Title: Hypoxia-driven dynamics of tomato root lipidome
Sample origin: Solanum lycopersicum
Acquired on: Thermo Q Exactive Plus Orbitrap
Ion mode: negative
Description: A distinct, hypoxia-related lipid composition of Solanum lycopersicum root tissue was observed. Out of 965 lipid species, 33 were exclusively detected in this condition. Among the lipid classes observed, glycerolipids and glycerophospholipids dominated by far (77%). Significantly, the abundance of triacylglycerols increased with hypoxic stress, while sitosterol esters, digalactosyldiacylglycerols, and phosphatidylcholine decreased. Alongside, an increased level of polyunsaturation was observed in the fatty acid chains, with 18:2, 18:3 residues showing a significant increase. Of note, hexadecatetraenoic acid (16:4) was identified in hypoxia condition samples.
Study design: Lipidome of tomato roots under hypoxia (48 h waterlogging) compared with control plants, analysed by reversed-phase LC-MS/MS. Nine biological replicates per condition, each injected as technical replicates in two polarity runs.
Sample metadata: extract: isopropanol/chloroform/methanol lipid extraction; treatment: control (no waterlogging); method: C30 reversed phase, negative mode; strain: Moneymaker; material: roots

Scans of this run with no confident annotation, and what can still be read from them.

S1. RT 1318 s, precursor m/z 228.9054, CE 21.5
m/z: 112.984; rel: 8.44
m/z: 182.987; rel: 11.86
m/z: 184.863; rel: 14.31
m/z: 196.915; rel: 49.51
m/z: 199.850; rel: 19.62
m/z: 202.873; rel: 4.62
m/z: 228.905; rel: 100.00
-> Reads as inorganic or metal-containing ion. (p = 0.80)

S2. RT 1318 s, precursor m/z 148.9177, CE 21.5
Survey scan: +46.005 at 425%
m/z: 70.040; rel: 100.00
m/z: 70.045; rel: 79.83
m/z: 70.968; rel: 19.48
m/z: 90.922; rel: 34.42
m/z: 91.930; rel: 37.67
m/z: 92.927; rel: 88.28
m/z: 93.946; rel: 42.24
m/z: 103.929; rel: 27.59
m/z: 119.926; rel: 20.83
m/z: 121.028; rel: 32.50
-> Reads as inorganic or metal-containing ion. (p = 0.80)

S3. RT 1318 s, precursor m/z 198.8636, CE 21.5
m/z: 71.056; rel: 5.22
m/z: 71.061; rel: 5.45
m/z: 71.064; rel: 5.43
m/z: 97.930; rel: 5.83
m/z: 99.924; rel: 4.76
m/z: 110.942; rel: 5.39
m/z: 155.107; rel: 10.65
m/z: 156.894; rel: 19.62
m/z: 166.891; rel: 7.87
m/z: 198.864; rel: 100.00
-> Reads as inorganic or metal-containing ion. This scan alone may not settle the call. (p = 0.78) The spectrum may be mixed.
